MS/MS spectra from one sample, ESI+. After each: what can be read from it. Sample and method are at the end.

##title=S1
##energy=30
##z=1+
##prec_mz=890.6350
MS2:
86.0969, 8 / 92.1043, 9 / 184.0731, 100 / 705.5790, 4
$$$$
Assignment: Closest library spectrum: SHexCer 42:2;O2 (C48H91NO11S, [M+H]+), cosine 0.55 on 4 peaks; too weak to name it. Retention time: 173 s.

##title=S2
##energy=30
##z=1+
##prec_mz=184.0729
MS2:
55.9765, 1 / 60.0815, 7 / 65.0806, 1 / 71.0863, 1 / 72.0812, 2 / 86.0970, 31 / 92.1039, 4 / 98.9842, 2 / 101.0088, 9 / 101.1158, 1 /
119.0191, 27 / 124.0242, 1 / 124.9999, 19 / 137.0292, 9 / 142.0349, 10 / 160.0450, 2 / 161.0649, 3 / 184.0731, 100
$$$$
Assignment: Composition C5H15NO4P+; not identified further. May be an in-source fragment. Retention time: 173 s.

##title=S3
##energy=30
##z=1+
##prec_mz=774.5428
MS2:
60.0814, 3 / 67.0550, 6 = C5H7+ / 69.0703, 3 / 79.0549, 5 = C6H7+ / 81.0705, 10 = C6H9+ / 86.0970, 9 = C5H12N+ / 91.0546, 11 = C7H7+ / 92.1032, 17 / 93.0704, 8 = C7H9+ / 95.0859, 10 = C7H11+ /
102.8821, 4 / 105.0704, 7 = C8H9+ / 107.0861, 4 = C8H11+ / 109.1014, 4 / 119.0856, 6 = C9H11+ / 131.0850, 5 = C10H11+ / 133.1006, 4 / 184.0731, 100 = C5H15NO4P+ / 185.0766, 20 / 186.0778, 9 /
304.2295, 4 / 325.0217, 4 / 353.9593, 4 / 361.2731, 6 / 385.2732, 8 = C18H42O6P+ / 414.2726, 5 / 591.8718, 4 / 636.6948, 4 / 723.7863, 4
$$$$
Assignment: Best ion formula, uncertain: C45H77NO7P+. Retention time: 180 s.

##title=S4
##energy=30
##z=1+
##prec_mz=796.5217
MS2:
65.9773, 6 / 70.0250, 6 / 84.0903, 7 / 86.0971, 62 = C5H12N+ / 92.1014, 23 / 162.9553, 100 = C2H5KO4P+ / 184.0733, 89 / 195.8255, 7 / 310.0945, 6 / 344.9416, 8 /
409.0863, 7 / 421.1726, 7 / 427.1224, 8 / 490.0464, 8 / 737.4451, 23
$$$$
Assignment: Likely the lipid PC 34:2 (C42H80NO8P, [M+K]+). Another ion of the same compound would help confirm this. Retention time: 175 s.

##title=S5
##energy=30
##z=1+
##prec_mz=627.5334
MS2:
55.0550, 18 = C4H7+ / 57.0707, 83 = C4H9+ / 59.0612, 17 / 67.0550, 56 = C5H7+ / 69.0706, 28 = C5H9+ / 71.0863, 84 = C5H11+ / 79.0549, 34 = C6H7+ / 81.0704, 70 = C6H9+ / 83.0862, 29 = C6H11+ / 85.1018, 51 = C6H13+ /
91.0547, 62 = C7H7+ / 92.1031, 19 / 93.0704, 37 = C7H9+ / 95.0860, 95 = C7H11+ / 97.0653, 11 = C6H9O+ / 97.1016, 31 = C7H13+ / 99.1172, 10 = C7H15+ / 105.0703, 42 = C8H9+ / 107.0859, 16 = C8H11+ / 109.1015, 41 = C8H13+ /
117.0701, 16 = C9H9+ / 119.0857, 51 = C9H11+ / 121.1013, 18 = C9H13+ / 123.1171, 15 = C9H15+ / 129.0703, 10 = C10H9+ / 131.0854, 14 = C10H11+ / 133.1014, 38 = C10H13+ / 137.1330, 10 = C10H17+ / 145.1010, 16 = C11H13+ / 147.1168, 17 = C11H15+ /
157.1010, 9 = C12H13+ / 203.1787, 23 / 267.2685, 11 = C18H35O+ / 341.3046, 100 = C21H41O3+ / 395.3136, 15 / 627.5337, 42 = C41H71O4+ (precursor)
$$$$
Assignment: Best ion formula, uncertain: C41H71O4+. Retention time: 168 s.

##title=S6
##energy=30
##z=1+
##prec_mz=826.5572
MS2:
69.0705, 5 = C5H9+ / 71.0863, 8 = C5H11+ / 81.0707, 6 = C6H9+ / 85.1016, 8 = C6H13+ / 91.0546, 9 = C7H7+ / 92.1029, 32 / 95.0860, 9 = C7H11+ / 102.0553, 15 = C4H8NO2+ / 109.1015, 7 = C8H13+ / 119.0184, 5 /
119.0852, 7 = C9H11+ / 137.9551, 6 / 148.8183, 6 / 184.0731, 100 = C5H15NO4P+ / 341.3043, 24 / 627.5295, 22
$$$$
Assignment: Best ion formula, uncertain: C45H81NO10P+. This spectrum alone may not be enough to confirm it. Retention time: 170 s.
Chance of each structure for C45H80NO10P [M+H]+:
CCCCCC=CCC=CCC=CCC=CCCCC(=O)OC(COC(=O)CCCCCCCCCCCCCCCCC)COP(=O)(O)OCCNCC(=O)O 0.15
none of these 0.85

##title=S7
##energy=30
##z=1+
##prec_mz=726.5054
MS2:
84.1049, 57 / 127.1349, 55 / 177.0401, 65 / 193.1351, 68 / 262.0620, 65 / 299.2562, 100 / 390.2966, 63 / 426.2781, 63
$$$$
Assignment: Best ion formula, uncertain: C40H73NO8P+. Retention time: 175 s.

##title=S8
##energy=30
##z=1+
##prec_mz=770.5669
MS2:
86.0970, 8 = C5H12N+ / 92.1041, 8 / 184.0731, 100 = C5H15NO4P+
$$$$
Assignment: Best ion formula, uncertain: C43H81NO8P+. Retention time: 174 s.

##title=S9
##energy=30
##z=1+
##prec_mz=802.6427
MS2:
86.0971, 9 = C5H12N+ / 89.9169, 7 / 180.7888, 7 / 184.0732, 100 = C5H15NO4P+ / 301.8420, 7 / 369.0271, 9 / 442.3343, 8
$$$$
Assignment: A weak lead: SM 39:3;O3, C44H85N2O7P, [M+NH4]+. Retention time: 182 s.

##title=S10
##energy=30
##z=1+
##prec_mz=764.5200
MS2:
55.0551, 5 = C4H7+ / 57.0707, 15 = C4H9+ / 67.0550, 21 = C5H7+ / 69.0706, 10 = C5H9+ / 71.0863, 17 = C5H11+ / 79.0548, 19 = C6H7+ / 81.0706, 22 = C6H9+ / 83.0861, 13 = C6H11+ / 85.1016, 12 = C6H13+ / 91.0548, 17 = C7H7+ /
92.1030, 12 / 93.0705, 21 = C7H9+ / 95.0860, 26 = C7H11+ / 97.1018, 9 = C7H13+ / 105.0704, 10 = C8H9+ / 107.0858, 6 = C8H11+ / 109.1014, 14 = C8H13+ / 117.0700, 9 = C9H9+ / 119.0856, 16 = C9H11+ / 120.9663, 5 /
121.1010, 7 = C9H13+ / 123.1169, 6 = C9H15+ / 129.0695, 4 / 131.0859, 15 = C10H11+ / 133.1012, 6 = C10H13+ / 135.1167, 5 = C10H15+ / 145.1013, 6 = C11H13+ / 147.1166, 5 = C11H15+ / 159.1169, 4 = C12H15+ / 184.0730, 15 = C5H15NO4P+ /
239.2376, 6 = C16H31O+ / 313.2726, 10 / 354.2784, 5 = C17H41NO4P+ / 385.2710, 5 = C18H42O6P+ / 455.8678, 5 / 623.5026, 100
$$$$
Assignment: Composition C43H75NO8P+; not identified further. Class: Glycerophospholipids. Retention time: 176 s.

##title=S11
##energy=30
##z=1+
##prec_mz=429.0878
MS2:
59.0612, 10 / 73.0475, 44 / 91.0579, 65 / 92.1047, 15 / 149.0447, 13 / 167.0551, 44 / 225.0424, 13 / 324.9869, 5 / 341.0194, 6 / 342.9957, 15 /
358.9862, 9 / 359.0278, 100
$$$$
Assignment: Likely siloxane background ion. Retention time: 171 s.

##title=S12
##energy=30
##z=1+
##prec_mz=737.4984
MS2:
52.6204, 9 / 59.0613, 100 = C2H7N2+ / 69.7644, 8 / 85.6475, 8 / 113.2088, 10 / 147.5247, 10 / 161.9624, 10 / 172.2935, 10
$$$$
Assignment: A weak lead: SM 34:3;O2, C39H75N2O6P, [M+K]+. Another ion of the same compound would help confirm this. Retention time: 170 s.

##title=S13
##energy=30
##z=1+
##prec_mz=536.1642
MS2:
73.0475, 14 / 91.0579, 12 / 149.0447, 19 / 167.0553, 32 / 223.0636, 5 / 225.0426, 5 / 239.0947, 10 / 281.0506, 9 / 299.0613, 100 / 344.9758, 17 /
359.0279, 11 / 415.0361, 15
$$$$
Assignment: Likely siloxane background ion. Retention time: 179 s.

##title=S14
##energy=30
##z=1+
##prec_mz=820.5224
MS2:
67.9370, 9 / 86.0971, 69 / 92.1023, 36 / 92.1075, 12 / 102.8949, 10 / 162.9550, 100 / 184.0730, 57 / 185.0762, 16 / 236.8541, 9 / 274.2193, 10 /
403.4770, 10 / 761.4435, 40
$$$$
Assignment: Composition C42H81KNNaO8P+; not identified further. Another ion of the same compound would help confirm this. Retention time: 175 s.

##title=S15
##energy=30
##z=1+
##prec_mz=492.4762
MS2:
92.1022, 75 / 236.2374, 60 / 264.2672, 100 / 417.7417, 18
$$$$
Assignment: Composition C32H62NO2+; not identified further. This scan alone may not settle the call. Retention time: 177 s.

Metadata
Organism or sample type: Homo sapiens
MS platform: Thermo Q Exactive Orbitrap
This injection: extract: MeOH:MeCN:H2O (5:3:2); method: lipidomics, positive mode; material: cultured CD34+-derived reticulocytes
Title: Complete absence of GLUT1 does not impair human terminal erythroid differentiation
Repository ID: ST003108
